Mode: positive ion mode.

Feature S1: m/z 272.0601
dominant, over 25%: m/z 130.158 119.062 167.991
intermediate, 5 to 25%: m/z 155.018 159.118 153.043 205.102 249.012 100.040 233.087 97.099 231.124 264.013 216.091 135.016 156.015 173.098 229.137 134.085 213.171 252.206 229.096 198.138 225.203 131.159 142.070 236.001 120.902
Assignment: By mass alone: 100.040 C4H6NO2+. Eluted at 396 s.

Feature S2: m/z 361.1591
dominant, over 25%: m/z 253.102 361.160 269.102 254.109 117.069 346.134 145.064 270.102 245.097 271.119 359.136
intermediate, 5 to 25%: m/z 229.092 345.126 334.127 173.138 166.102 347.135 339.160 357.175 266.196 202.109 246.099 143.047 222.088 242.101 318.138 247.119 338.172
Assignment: By mass alone: 173.138 C7H17N4O+. Eluted at 398 s.

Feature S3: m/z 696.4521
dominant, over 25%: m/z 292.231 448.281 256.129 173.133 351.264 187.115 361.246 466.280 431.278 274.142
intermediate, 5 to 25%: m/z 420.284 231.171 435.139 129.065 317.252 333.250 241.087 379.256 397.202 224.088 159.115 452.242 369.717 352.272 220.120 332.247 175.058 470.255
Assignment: Best ion formula, uncertain: C35H62N5O9+. Eluted at 401 s.
Peaks:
- 466.280 C25H40NO7+
- 452.242 C22H34N3O7+
- 448.281 C24H38N3O5+
- 431.278 C26H39O5+
- 351.264 C20H35N2O3+
- 333.250 C15H33N4O4+
- 317.252 C15H33N4O3+
- 292.231 C12H30N5O3+
- 274.142 C16H20NO3+
- 256.129 C11H18N3O4+
- 231.171 C11H23N2O3+
- 224.088 C6H14N3O6+
- 173.133 C13H17+
- 159.115 C12H15+
- 129.065 C5H9N2O2+
Chance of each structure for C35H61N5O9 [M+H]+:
- Stephensiolide J, CCCCCCCCC=CCCCC(=O)NC1C(=O)NC(CO)C(=O)NC(CO)C(=O)NC(C(C)C)C(=O)NC(C(C)CC)C(=O)OC1C (0.29)
- not listed (0.71)

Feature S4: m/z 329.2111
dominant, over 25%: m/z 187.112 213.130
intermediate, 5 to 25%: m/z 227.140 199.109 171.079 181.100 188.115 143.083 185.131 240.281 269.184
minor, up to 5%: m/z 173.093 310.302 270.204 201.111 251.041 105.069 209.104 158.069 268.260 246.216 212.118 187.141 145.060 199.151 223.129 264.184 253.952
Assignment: Likely formula C21H28O3 ([M+H]+, ion C21H29O3+). This scan alone may not settle the call. Eluted at 403 s.
Peaks:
- 187.112 C13H15O+
- 185.131 C14H17+
- 181.100 C14H13+
- 171.079 C12H11O+
- 105.069 C8H9+
Chance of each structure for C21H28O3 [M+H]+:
- methyl 7-oxodehydroabietate, COC(=O)C1(C)CCCC2(C)c3ccc(C(C)C)cc3C(=O)CC12 (0.26)
- COC(=O)C1(C)CCCC2(C)c3cc(O)c(C(C)C)cc3C=CC12 (0.04)
- CCC1(C(=O)O)CCCC2(C)c3ccc(C(C)C)cc3C(=O)CC12 (0.04)
- not listed (0.66)

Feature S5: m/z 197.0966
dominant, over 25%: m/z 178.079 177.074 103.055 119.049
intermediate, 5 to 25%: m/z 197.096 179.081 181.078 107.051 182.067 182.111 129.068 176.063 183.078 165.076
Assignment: Mass differences fit C6H6 to 119.049. By mass alone: 103.055 C8H7+. Eluted at 408 s.

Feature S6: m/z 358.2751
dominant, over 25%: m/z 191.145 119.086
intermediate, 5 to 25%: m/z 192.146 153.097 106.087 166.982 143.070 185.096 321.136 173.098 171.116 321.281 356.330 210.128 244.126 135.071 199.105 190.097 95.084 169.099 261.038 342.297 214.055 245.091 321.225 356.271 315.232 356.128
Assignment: Best ion formula, uncertain: C23H36NO2+. This scan alone may not settle the call. Eluted at 411 s.

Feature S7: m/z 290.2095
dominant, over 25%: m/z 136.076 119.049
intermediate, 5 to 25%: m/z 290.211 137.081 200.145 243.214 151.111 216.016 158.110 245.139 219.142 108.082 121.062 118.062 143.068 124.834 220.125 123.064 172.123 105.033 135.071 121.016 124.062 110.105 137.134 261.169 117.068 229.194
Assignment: Best ion formula, uncertain: C18H28NO2+. Eluted at 413 s.
Peaks:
- 290.211 C18H28NO2+ (precursor)
- 229.194 C17H25+
- 151.111 C10H15O+
- 136.076 C8H10NO+
- 119.049 C8H7O+
- 117.068 C9H9+
- 108.082 C7H10N+
- 105.033 C7H5O+

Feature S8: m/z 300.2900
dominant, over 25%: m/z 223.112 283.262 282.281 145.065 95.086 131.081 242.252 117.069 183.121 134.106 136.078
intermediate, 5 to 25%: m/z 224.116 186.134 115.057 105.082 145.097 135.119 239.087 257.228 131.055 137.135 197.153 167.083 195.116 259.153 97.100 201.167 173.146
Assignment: Best ion formula, uncertain: C18H38NO2+. Some main peaks are unassigned, so the spectrum may be mixed. Eluted at 414 s.

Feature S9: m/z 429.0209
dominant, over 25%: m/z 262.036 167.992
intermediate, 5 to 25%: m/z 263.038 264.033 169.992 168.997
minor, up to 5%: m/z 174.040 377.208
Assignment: Formula candidates: C10H15N4O11P2+ 0.41. Eluted at 417 s.

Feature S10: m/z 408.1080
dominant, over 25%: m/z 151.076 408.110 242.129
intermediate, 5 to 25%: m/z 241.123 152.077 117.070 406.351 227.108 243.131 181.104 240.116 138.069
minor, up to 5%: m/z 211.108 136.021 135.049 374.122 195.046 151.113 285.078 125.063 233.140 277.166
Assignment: By mass alone: 117.070 C9H9+. Eluted at 417 s.

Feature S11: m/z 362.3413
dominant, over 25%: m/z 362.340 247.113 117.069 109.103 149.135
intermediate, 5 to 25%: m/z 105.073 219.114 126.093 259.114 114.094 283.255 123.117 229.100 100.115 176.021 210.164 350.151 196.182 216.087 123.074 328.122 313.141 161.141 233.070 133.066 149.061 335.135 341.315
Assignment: By mass alone: 123.117 C9H15+, 117.069 C9H9+. Eluted at 418 s.

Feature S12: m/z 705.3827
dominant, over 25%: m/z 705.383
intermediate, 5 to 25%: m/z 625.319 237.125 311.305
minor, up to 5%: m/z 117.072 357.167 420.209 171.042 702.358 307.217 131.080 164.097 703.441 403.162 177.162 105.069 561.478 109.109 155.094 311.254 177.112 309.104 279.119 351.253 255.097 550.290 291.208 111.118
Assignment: By mass alone: 131.080 C5H11N2O2+. Eluted at 430 s.

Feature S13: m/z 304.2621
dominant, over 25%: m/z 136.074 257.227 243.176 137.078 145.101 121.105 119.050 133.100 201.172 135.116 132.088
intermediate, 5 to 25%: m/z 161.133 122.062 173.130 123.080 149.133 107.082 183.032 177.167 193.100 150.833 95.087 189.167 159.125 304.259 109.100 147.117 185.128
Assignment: Best ion formula, uncertain: C20H34NO+. Eluted at 431 s.

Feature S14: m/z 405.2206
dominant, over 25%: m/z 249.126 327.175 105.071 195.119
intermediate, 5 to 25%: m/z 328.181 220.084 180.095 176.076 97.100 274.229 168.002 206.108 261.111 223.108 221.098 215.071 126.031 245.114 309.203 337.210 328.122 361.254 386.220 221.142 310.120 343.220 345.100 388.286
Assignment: Mass differences fit C6H6 to 327.175. By mass alone: 97.100 C7H13+. Eluted at 433 s.

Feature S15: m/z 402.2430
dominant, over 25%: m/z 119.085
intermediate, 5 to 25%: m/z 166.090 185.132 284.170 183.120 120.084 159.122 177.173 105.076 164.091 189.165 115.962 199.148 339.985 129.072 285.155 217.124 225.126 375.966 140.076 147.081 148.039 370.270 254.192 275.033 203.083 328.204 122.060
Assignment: By mass alone: 119.085 C9H11+. Eluted at 437 s.

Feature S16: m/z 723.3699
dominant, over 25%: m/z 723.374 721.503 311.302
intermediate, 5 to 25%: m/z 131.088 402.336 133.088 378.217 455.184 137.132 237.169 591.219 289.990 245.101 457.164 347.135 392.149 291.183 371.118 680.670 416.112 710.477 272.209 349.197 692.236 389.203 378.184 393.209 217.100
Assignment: Best ion formula, uncertain: C36H60KO12+. This ion alone may not settle the call. Eluted at 437 s.

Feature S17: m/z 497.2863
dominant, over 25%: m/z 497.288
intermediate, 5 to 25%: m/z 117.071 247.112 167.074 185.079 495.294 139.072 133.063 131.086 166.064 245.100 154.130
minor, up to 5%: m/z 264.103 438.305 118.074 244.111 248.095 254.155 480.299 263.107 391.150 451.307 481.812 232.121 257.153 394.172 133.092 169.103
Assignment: Best ion formula, uncertain: C28H42NaO6+. This ion alone may not settle the call. Eluted at 439 s.
Peaks:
- 497.288 C28H42NaO6+ (precursor)
- 263.107 C18H15O2+
- 247.112 C18H15O+
- 139.072 C6H12NaO2+
- 131.086 C10H11+
- 117.071 C9H9+

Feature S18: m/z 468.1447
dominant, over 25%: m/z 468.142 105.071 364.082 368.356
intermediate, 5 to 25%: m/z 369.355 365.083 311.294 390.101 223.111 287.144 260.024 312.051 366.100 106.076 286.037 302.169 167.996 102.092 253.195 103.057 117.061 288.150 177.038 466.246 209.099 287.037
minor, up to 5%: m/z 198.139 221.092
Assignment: By mass alone: 105.071 C8H9+, 102.092 C5H12NO+. Eluted at 444 s.

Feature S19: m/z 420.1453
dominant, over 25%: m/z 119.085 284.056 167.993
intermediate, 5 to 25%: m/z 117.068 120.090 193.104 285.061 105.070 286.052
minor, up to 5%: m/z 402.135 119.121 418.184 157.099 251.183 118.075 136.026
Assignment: By mass alone: 119.085 C9H11+, 105.070 C8H9+. Formula candidates: C19H27NNaO6S+ 0.32. Eluted at 446 s.

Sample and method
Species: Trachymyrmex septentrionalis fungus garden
Mass spectrometer: maXis
Run details: method: C18 UHPLC, maXis Q-TOF ESI; material: fungus garden; extract: DCM:MeOH 2:1
Dataset: 20180213 NSF FGA metadata MassIVE
